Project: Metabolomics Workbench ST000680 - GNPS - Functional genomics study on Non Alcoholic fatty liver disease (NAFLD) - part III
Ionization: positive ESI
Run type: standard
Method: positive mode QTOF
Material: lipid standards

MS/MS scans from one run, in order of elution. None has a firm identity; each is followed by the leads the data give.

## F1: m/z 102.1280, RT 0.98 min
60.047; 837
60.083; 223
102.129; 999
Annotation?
Best ion formula, uncertain: C6H16N+.

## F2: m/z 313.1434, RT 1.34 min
91.055; 701 C7H7+
149.023; 999 C8H5O3+
205.086; 368 C12H13O3+
239.067; 105 C15H11O3+ loss of C4H10O
313.142; 633 C19H21O4+ precursor
Best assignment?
Likely Benzyl butyl phthalate, CCCCOC(=O)c1ccccc1C(=O)OCc1ccccc1 or a close isomer (C19H20O4, [M+H]+). Likely class: Benzene and substituted derivatives. Confidence 0.81.
Candidates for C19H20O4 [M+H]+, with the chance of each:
  0.48 Benzyl butyl phthalate, CCCCOC(=O)c1ccccc1C(=O)OCc1ccccc1
  0.52 other

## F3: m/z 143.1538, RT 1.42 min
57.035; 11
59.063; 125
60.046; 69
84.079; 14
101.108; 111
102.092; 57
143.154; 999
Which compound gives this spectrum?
Likely formula C8H18N2 ([M+H]+, ion C8H19N2+).

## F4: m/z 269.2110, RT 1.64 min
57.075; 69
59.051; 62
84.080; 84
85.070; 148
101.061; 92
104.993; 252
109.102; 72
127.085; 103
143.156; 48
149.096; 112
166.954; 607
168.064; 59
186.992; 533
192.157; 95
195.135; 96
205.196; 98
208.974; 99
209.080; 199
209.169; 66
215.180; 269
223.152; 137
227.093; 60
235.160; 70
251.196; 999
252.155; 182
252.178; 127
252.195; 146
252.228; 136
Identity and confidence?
Losses from the precursor: 3 H2O to 215.180. By mass alone: 109.102 C8H13+, 101.061 C5H9O2+.

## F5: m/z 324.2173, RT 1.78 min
88.114; 21 C5H14N+
101.062; 22
125.055; 42
149.022; 367 C8H5O3+
155.012; 18
201.045; 27
205.085; 173
223.111; 54
261.992; 15
262.980; 31
271.196; 31
279.096; 32
279.162; 365 C16H23O4+ loss of C2H7N
282.147; 32
289.159; 24
307.195; 50
307.263; 133
324.214; 999 C18H30NO4+ precursor
What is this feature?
Best ion formula, uncertain: C18H30NO4+. A better scan would help confirm this. Confidence 0.89.

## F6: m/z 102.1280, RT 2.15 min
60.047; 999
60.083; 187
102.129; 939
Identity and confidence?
Best ion formula, uncertain: C6H16N+.

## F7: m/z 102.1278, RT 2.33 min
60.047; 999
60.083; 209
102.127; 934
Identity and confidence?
Best ion formula, uncertain: C6H16N+.

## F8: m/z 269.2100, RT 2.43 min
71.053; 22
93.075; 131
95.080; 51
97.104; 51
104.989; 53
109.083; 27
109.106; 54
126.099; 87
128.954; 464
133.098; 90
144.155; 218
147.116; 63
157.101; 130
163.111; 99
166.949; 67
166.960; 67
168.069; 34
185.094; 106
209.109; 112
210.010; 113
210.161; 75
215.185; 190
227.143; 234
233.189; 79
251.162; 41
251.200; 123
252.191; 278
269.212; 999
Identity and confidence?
Best ion formula, uncertain: C16H29O3+. This ion alone may not settle the call.

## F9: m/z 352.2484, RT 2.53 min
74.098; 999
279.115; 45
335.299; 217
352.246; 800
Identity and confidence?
Ranked ion formulas (unconfirmed): C20H34NO4+ (46% of fragment height). By mass alone: 74.098 C4H12N+.

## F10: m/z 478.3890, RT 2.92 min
88.113; 861 C5H14N+
478.388; 999 C29H52NO4+ precursor
What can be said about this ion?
Best ion formula, uncertain: C29H52NO4+. Confidence 0.64.

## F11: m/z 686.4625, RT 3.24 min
149.022; 371 C8H5O3+
167.033; 128 C8H7O4+
205.085; 85 C12H13O3+
279.159; 302 C16H23O4+
391.279; 999 C24H39O4+
408.308; 52 C24H42NO4+
686.462; 230 C40H64NO8+ precursor
What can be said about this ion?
Best ion formula, uncertain: C40H64NO8+. This ion alone may not settle the call. Confidence 0.68.

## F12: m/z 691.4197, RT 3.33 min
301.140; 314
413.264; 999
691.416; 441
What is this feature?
Ion formula C40H60NaO8+; adduct and structure open. A better scan would help confirm this. Confidence 0.91.

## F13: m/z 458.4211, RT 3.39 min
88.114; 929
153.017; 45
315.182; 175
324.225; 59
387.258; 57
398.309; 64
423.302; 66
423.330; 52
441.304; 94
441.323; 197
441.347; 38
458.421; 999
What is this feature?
Ranked ion formulas (unconfirmed): C27H56NO4+ (29% of fragment height). By mass alone: 88.114 C5H14N+.

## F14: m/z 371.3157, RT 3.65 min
59.062; 155
71.086; 40 C5H11+
83.049; 66 C5H7O+
101.059; 106 C5H9O2+
111.043; 144 C6H7O2+
129.054; 597 C6H9O3+
147.064; 221 C6H11O4+
166.948; 27
241.180; 175 C14H25O3+
259.193; 218
354.347; 55
371.314; 999 C22H43O4+ precursor
What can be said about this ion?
[M+H]+ of C22H42O4; best candidate, uncertain: Di(2-ethylhexyl) adipate, CCCCC(CC)COC(=O)CCCCC(=O)OCC(CC)CCCC. Likely class: Fatty Acyls. Confidence 0.57.
Candidates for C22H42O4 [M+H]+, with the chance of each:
  0.57 Di(2-ethylhexyl) adipate, CCCCC(CC)COC(=O)CCCCC(=O)OCC(CC)CCCC
  0.12 Dioctyl adipate, CCCCCCCCOC(=O)CCCCC(=O)OCCCCCCCC
  0.04 bis(6-methylheptyl) hexanedioate, CC(C)CCCCCOC(=O)CCCCC(=O)OCCCCCC(C)C
  0.27 other

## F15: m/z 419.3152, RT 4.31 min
57.073; 29
71.087; 93 C5H11+
85.102; 62 C6H13+
127.148; 89 C9H19+
149.023; 466 C8H5O3+
167.034; 55 C8H7O4+
275.163; 96 C17H23O3+
293.177; 102 C17H25O4+
402.351; 20
419.316; 999 C26H43O4+ precursor
What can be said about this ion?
Likely Diisononyl phthalate, CC(C)CCCCCCOC(=O)c1ccccc1C(=O)OCCCCCCC(C)C or a close isomer (C26H42O4, [M+H]+). Likely class: Benzene and substituted derivatives. Confidence 0.76.
Candidates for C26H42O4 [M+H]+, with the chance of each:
  0.76 Diisononyl phthalate, CC(C)CCCCCCOC(=O)c1ccccc1C(=O)OCCCCCCC(C)C
  0.08 Bis(3,5,5-trimethylhexyl) phthalate, CC(CCOC(=O)c1ccccc1C(=O)OCCC(C)CC(C)(C)C)CC(C)(C)C
  0.16 other

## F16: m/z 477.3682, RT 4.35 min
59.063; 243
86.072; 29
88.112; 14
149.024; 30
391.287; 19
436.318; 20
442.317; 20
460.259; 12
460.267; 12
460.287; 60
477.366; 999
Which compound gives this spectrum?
Best ion formula, uncertain: C28H49N2O4+. This ion alone may not settle the call.

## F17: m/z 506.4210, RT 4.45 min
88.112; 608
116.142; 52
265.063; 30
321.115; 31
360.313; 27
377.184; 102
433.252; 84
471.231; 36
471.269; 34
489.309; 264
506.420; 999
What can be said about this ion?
By mass alone: 116.142 C7H18N+, 88.112 C5H14N+.

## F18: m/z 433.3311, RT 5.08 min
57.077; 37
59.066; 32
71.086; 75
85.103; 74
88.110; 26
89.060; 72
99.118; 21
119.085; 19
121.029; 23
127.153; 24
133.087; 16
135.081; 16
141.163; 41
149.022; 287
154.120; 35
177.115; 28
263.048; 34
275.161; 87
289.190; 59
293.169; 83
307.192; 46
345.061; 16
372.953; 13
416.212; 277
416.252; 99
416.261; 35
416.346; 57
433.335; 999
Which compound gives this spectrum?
Likely formula C27H44O4 ([M+H]+, ion C27H45O4+).

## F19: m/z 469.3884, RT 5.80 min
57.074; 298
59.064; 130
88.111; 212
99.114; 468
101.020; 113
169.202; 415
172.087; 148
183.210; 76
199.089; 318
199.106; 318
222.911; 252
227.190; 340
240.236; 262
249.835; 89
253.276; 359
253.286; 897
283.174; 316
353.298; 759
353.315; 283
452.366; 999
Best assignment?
Ion formula C28H53O5+; adduct and structure open. This ion alone may not settle the call.
